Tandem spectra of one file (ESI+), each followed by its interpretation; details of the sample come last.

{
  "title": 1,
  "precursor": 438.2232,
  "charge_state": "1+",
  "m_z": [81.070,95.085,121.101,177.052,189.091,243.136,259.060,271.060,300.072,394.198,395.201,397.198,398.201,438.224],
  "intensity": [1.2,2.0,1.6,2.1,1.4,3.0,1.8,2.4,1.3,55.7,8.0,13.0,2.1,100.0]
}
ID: Ion C24H33NNaO5+, likely [M+Na]+ of C24H33NO5; structure open. Observed at 328 s.
Peaks: m/z 438.224 C24H33NNaO5+ precursor; m/z 397.198 C22H30NaO5+; m/z 394.198 C22H29NNaO4+; m/z 271.060 C15H11O5+

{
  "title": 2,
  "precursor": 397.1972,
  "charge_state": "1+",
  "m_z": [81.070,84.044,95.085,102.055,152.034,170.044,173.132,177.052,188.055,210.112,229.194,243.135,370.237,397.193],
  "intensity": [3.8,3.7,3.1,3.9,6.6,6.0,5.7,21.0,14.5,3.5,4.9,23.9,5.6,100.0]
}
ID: Small ions: 173.132 C13H17+, 170.044 C7H8NO4+, 102.055 C4H8NO2+, 95.085 C7H11+, 84.044 C4H6NO+, 81.070 C6H9+. Formula: undetermined. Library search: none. Observed at 328 s.

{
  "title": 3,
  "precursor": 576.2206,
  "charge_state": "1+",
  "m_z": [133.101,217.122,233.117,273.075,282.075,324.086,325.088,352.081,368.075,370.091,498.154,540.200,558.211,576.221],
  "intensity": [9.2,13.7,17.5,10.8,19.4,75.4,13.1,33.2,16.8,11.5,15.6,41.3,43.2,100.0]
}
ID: Ion C32H34NO9+, likely [M+H]+ of C32H33NO9; structure open. A better scan would help confirm this. Observed at 329 s.
Peaks: m/z 576.221 C32H34NO9+ precursor; m/z 558.211 C32H32NO8+; m/z 540.200 C32H30NO7+; m/z 498.154 C29H24NO7+; m/z 370.091 C19H16NO7+; m/z 368.075 C19H14NO7+; m/z 352.081 C19H14NO6+; m/z 324.086 C18H14NO5+; m/z 282.075 C16H12NO4+; m/z 273.075 C15H13O5+; m/z 233.117 C14H17O3+; m/z 217.122 C14H17O2+; m/z 133.101 C10H13+

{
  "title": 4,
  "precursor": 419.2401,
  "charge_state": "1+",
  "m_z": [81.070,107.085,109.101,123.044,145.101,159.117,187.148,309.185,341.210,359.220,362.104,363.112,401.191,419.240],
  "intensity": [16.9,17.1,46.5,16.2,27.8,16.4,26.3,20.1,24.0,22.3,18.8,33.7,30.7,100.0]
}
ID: Ion formula probably C24H35O6+. A better scan would help confirm this. Observed at 329 s.
Peaks: m/z 419.240 C24H35O6+ precursor; m/z 359.220 C22H31O4+; m/z 341.210 C22H29O3+; m/z 309.185 C21H25O2+; m/z 187.148 C14H19+; m/z 159.117 C12H15+; m/z 145.101 C11H13+; m/z 123.044 C7H7O2+; m/z 109.101 C8H13+; m/z 107.085 C8H11+; m/z 81.070 C6H9+
Possible structures (probability): 19% Skeletocutin E, CC1=C(CCCCCCCCCCCCCCC2=C(C)C(=O)OC2=O)C(=O)OC1=O as [M+H]+; 3% Skeletocutin J, CC1=C(CCCCCCCCCCCCCCC=C(CC(=O)O)C(=O)O)C(=O)OC1=O as [M+H-H2O]+; 3% CC(C)C1=CC23CCC4C(C)(C(=O)O)CCCC4(C)C2CC1C(C(=O)O)C3C(=O)O as [M+H]+; 75% something else

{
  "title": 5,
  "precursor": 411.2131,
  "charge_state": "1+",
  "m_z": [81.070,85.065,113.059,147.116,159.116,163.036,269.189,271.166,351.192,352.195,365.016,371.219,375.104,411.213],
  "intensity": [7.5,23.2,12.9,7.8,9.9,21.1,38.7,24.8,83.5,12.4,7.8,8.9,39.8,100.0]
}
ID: Ion C23H32NaO5+, likely [M+Na]+ of C23H32O5; structure open. Observed at 330 s.
Peaks: m/z 411.213 C23H32NaO5+ precursor; m/z 351.192 C21H28NaO3+; m/z 271.166 C16H24NaO2+; m/z 269.189 C19H25O+; m/z 163.036 C7H8NaO3+; m/z 159.116 C12H15+; m/z 147.116 C11H15+; m/z 113.059 C6H9O2+; m/z 85.065 C5H9O+; m/z 81.070 C6H9+

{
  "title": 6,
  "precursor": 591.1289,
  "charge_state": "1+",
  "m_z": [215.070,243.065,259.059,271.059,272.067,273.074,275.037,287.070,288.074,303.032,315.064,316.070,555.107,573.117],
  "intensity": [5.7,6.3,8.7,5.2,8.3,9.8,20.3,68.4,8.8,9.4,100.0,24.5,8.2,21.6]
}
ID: Ion C34H23O10+, likely [M+H]+ of C34H22O10; structure open. Observed at 331 s.
Peaks: m/z 573.117 C34H21O9+; m/z 555.107 C34H19O8+; m/z 315.064 C20H11O4+; m/z 287.070 C19H11O3+; m/z 273.074 C15H13O5+; m/z 259.059 C14H11O5+; m/z 243.065 C14H11O4+; m/z 215.070 C13H11O3+

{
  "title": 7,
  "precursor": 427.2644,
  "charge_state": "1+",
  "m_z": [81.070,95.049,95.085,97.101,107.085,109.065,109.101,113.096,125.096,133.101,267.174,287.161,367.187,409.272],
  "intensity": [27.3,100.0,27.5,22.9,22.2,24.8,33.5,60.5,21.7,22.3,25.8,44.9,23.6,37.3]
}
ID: Small ions: 133.101 C10H13+, 125.096 C8H13O+, 113.096 C7H13O+, 109.101 C8H13+, 109.065 C7H9O+, 107.085 C8H11+, 97.101 C7H13+, 95.085 C7H11+, 95.049 C6H7O+, 81.070 C6H9+. Formula: undetermined. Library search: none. Observed at 331 s.

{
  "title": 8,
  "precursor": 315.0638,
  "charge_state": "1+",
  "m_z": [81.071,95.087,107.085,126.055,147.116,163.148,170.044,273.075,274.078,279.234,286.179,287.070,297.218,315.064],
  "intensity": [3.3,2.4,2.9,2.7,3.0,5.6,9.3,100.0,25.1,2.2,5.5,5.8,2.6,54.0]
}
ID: Small ions: 170.044 C7H8NO4+. Formula: undetermined. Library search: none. Observed at 332 s.

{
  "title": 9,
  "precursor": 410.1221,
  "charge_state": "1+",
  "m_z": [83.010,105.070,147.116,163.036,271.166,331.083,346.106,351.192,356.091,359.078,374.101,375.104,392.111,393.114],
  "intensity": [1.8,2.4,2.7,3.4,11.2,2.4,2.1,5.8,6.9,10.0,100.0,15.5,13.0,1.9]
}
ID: Ion C22H20NO7+, likely [M+H]+ of C22H19NO7; structure open. Observed at 332 s.
Peaks: m/z 392.111 C22H18NO6+; m/z 374.101 C22H16NO5+; m/z 356.091 C22H14NO4+

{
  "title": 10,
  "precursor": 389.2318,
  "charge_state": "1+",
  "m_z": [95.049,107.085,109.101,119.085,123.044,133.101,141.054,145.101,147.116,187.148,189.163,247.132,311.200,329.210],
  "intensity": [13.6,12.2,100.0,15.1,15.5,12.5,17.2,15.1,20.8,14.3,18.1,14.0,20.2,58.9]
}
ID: Ion C23H33O5+, likely [M+H]+ of C23H32O5; structure open. Class: Prenol lipids. Observed at 332 s.
Peaks: m/z 329.210 C21H29O3+; m/z 311.200 C21H27O2+; m/z 247.132 C15H19O3+; m/z 189.163 C14H21+; m/z 187.148 C14H19+; m/z 147.116 C11H15+; m/z 145.101 C11H13+; m/z 141.054 C7H9O3+; m/z 133.101 C10H13+; m/z 123.044 C7H7O2+; m/z 119.085 C9H11+; m/z 109.101 C8H13+; m/z 107.085 C8H11+; m/z 95.049 C6H7O+
Possible structures for C23H32O5 [M+H]+ (probability): 11% Tricycloalternarene b, CC(=O)OCC(C)=CCCC(C)C1=CCC2(C)OC3=C(CC12)C(=O)C(O)CC3; 4% CC(=O)OC(C)(C)C=CCC(C)C1=CCC2(C)OC3=C(CC12)C(=O)C(O)CC3 (in silico); 4% CC(=O)OCC(C)=CCCC(C)C1=CCC2(C)OC3=C(CC12)C(=O)CCC3O (in silico); 81% something else

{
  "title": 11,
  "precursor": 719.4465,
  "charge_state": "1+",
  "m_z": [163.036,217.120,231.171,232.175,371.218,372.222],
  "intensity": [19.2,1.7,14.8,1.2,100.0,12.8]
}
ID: Ion formula probably C42H64NaO8+. Observed at 333 s.
Peaks: m/z 371.218 C21H32NaO4+; m/z 231.171 C14H24NaO+; m/z 163.036 C7H8NaO3+

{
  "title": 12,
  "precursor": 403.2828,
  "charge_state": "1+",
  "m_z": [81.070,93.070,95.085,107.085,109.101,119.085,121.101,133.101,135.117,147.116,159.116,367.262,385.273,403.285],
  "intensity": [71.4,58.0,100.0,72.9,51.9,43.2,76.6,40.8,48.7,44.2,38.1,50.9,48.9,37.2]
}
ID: [M+H]+ of C25H38O4; best candidate, uncertain: terpestacin, CC1=CCC2(C)C(=O)C(O)=C(C(C)CO)C2CC=C(C)C(O)CCC(C)=CCC1. Observed at 333 s.
Peaks: m/z 403.285 C25H39O4+ precursor; m/z 385.273 C25H37O3+; m/z 367.262 C25H35O2+; m/z 159.116 C12H15+; m/z 147.116 C11H15+; m/z 135.117 C10H15+; m/z 133.101 C10H13+; m/z 119.085 C9H11+; m/z 109.101 C8H13+; m/z 107.085 C8H11+; m/z 95.085 C7H11+; m/z 93.070 C7H9+; m/z 81.070 C6H9+
Possible structures for C25H38O4 [M+H]+ (probability): 51% terpestacin, CC1=CCC2(C)C(=O)C(O)=C(C(C)CO)C2CC=C(C)C(O)CCC(C)=CCC1; 49% something else

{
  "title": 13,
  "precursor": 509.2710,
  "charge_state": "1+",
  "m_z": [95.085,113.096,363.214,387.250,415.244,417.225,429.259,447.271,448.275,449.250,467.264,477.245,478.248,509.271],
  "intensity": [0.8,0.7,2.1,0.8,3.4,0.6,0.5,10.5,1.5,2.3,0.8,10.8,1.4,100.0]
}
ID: Ion formula probably C25H42NaO9+. Observed at 333 s.
Peaks: m/z 509.271 C25H42NaO9+ precursor; m/z 477.245 C24H38NaO8+; m/z 467.264 C25H39O8+; m/z 449.250 C23H38NaO7+; m/z 447.271 C24H40NaO6+; m/z 429.259 C24H38NaO5+; m/z 415.244 C23H36NaO5+; m/z 387.250 C22H36NaO4+; m/z 363.214 C19H32NaO5+; m/z 113.096 C7H13O+; m/z 95.085 C7H11+

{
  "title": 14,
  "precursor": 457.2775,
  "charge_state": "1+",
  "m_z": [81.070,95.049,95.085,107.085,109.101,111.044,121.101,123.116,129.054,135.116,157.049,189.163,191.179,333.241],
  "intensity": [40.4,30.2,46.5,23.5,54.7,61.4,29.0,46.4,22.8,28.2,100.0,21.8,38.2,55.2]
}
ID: Small ions: 157.049 C7H9O4+, 135.116 C10H15+, 129.054 C6H9O3+, 123.116 C9H15+, 111.044 C6H7O2+, 109.101 C8H13+, 107.085 C8H11+, 95.085 C7H11+, 95.049 C6H7O+, 81.070 C6H9+. Formula: undetermined. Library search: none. Observed at 334 s.

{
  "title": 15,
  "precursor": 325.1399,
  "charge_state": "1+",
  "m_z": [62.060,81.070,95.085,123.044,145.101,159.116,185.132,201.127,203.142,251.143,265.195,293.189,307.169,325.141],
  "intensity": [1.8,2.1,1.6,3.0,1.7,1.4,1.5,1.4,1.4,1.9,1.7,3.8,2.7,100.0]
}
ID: Ion C18H22NaO4+, likely [M+Na]+ of C18H22O4; structure open. Another ion of the same compound would help confirm this. Observed at 335 s.
Peaks: m/z 325.141 C18H22NaO4+ precursor; m/z 251.143 C18H19O+; m/z 203.142 C14H19O+; m/z 201.127 C14H17O+; m/z 185.132 C14H17+; m/z 159.116 C12H15+; m/z 145.101 C11H13+; m/z 123.044 C7H7O2+; m/z 95.085 C7H11+; m/z 81.070 C6H9+

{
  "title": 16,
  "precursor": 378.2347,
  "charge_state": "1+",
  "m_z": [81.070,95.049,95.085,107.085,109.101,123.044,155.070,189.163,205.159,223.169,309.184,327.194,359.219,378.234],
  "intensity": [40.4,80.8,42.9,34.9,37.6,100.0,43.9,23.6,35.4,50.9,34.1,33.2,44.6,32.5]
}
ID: Small ions: 155.070 C8H11O3+, 123.044 C7H7O2+, 109.101 C8H13+, 107.085 C8H11+, 95.085 C7H11+, 95.049 C6H7O+, 81.070 C6H9+. Formula: undetermined. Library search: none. Observed at 335 s.

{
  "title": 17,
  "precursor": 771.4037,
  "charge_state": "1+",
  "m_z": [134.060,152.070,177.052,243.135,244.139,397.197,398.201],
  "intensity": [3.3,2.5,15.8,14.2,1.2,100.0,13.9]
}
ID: Ion formula probably C44H60NaO10+. Observed at 335 s.
Peaks: m/z 397.197 C22H30NaO5+; m/z 243.135 C14H20NaO2+; m/z 177.052 C8H10NaO3+

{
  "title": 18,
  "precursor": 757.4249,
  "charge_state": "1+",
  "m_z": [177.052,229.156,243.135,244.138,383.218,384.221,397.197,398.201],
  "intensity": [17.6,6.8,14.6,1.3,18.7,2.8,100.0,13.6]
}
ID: Formula candidates: C37H67NaO12P+, score 0.15. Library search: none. Observed at 336 s.

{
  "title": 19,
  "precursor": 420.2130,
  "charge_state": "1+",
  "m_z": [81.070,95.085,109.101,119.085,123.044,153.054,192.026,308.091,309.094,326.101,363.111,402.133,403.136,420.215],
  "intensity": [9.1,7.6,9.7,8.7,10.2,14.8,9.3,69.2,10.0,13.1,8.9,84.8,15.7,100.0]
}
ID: Ion formula probably C24H31NNaO4+. A better scan would help confirm this. Observed at 336 s.

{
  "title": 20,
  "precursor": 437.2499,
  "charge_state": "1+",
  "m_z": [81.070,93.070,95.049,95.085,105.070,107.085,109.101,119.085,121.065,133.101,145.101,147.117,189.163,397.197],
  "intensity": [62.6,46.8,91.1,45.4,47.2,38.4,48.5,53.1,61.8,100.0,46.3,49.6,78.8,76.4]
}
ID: Ion formula probably C22H38NaO7+. Another ion of the same compound would help confirm this. Observed at 336 s.
Peaks: m/z 189.163 C14H21+; m/z 147.117 C11H15+; m/z 145.101 C11H13+; m/z 133.101 C10H13+; m/z 121.065 C8H9O+; m/z 119.085 C9H11+; m/z 109.101 C8H13+; m/z 107.085 C8H11+; m/z 105.070 C8H9+; m/z 95.085 C7H11+; m/z 95.049 C6H7O+; m/z 93.070 C7H9+; m/z 81.070 C6H9+

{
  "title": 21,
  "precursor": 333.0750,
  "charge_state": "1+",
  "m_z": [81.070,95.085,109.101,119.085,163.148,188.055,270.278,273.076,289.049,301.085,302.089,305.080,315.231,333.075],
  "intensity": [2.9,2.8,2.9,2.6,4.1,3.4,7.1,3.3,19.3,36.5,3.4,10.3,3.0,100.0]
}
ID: Ion C20H13O5+, likely [M+H]+ of C20H12O5; structure open. Observed at 337 s.

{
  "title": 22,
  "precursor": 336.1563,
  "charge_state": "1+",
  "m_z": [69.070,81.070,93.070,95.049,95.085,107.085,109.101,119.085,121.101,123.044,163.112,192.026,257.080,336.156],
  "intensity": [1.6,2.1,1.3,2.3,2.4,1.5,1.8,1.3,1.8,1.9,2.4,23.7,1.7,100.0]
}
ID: Ion formula probably C19H23NNaO3+. Another ion of the same compound would help confirm this. Observed at 337 s.

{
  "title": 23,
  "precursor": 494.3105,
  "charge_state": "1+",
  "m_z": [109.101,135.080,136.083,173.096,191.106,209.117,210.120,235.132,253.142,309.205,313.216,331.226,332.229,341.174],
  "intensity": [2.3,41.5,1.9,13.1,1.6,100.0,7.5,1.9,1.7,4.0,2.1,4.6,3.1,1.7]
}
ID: [M+NH4]+ of C27H40O7, probably CCCCOCCOCC(O)COc1ccc(C(C)(C)c2ccc(OCC(O)CO)cc2)cc1. Class: Benzene and substituted derivatives. Observed at 339 s.
Peaks: m/z 331.226 C21H31O3+; m/z 209.117 C12H17O3+; m/z 173.096 C12H13O+; m/z 135.080 C9H11O+
Possible structures for C27H40O7 [M+NH4]+ (probability): 78% CCCCOCCOCC(O)COc1ccc(C(C)(C)c2ccc(OCC(O)CO)cc2)cc1; 22% something else

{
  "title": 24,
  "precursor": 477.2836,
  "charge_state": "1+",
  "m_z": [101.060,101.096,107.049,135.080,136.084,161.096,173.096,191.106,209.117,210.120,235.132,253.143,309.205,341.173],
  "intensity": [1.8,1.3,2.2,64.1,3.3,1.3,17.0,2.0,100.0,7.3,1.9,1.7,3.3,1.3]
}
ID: [M+H]+ of C27H40O7, probably CCCCOCCOCC(O)COc1ccc(C(C)(C)c2ccc(OCC(O)CO)cc2)cc1. Class: Benzene and substituted derivatives. Observed at 339 s.
Peaks: m/z 209.117 C12H17O3+; m/z 173.096 C12H13O+; m/z 135.080 C9H11O+
Possible structures for C27H40O7 [M+H]+ (probability): 74% CCCCOCCOCC(O)COc1ccc(C(C)(C)c2ccc(OCC(O)CO)cc2)cc1; 26% something else

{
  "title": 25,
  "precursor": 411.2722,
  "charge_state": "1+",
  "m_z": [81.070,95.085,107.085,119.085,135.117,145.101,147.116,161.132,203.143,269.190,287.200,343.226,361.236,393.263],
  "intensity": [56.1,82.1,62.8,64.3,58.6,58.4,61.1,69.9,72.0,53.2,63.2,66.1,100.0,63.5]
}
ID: Losses from the precursor: H2O to 393.263. Formula candidates: C23H39O6+, score 0.89. If C23H39O6+: main product ions: 393.263 C23H37O5+, 361.236 C22H33O4+, 343.226 C22H31O3+, 203.143 C14H19O+, 161.132 C12H17+, 147.116 C11H15+, 145.101 C11H13+, 135.117 C10H15+, 119.085 C9H11+, 107.085 C8H11+, 95.085 C7H11+, 81.070 C6H9+. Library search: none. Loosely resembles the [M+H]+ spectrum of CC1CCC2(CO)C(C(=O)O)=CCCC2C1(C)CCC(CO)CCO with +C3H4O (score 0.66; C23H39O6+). Observed at 340 s.

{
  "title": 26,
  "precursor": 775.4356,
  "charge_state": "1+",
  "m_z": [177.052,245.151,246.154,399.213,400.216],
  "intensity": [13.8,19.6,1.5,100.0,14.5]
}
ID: Ion C44H64NaO10+, likely [2M+Na]+ of C22H32O5; structure open. Another ion of the same compound would help confirm this. Observed at 340 s.
Peaks: m/z 399.213 C22H32NaO5+; m/z 245.151 C14H22NaO2+; m/z 177.052 C8H10NaO3+

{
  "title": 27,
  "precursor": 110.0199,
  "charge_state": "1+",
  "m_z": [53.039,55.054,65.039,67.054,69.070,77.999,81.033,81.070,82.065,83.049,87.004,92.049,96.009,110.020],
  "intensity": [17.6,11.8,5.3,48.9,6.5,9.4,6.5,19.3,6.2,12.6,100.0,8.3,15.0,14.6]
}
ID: Small ions: 65.039 C5H5+. Formula: undetermined. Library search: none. Observed at 341 s.

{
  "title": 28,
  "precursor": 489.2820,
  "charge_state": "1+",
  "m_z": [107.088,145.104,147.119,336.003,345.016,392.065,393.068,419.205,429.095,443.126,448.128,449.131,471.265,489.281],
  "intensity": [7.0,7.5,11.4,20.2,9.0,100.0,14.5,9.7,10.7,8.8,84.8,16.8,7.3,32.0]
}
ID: Ion formula probably C28H41O7+. A better scan would help confirm this. Much of the strong signal is not assigned to this ion. Observed at 342 s.

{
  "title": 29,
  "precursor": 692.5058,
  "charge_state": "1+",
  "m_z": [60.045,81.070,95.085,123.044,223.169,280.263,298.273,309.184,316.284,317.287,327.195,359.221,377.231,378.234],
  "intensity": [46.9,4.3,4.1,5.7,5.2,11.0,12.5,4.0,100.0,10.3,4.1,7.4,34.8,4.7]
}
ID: Small ions: 123.044 C7H7O2+, 60.045 C2H6NO+. Formula candidates: C38H71NNaO8+, score 0.21; C40H70NO8+, score 0.15. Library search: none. Observed at 343 s.

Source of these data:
Species: Alternaria
Mass spectrometer: Q Exactive
Run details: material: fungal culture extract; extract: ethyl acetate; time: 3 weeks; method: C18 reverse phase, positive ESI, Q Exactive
Dataset: Chemical and Genetic Fungal Diversity
Tags: LCMS, ALTERNARIA
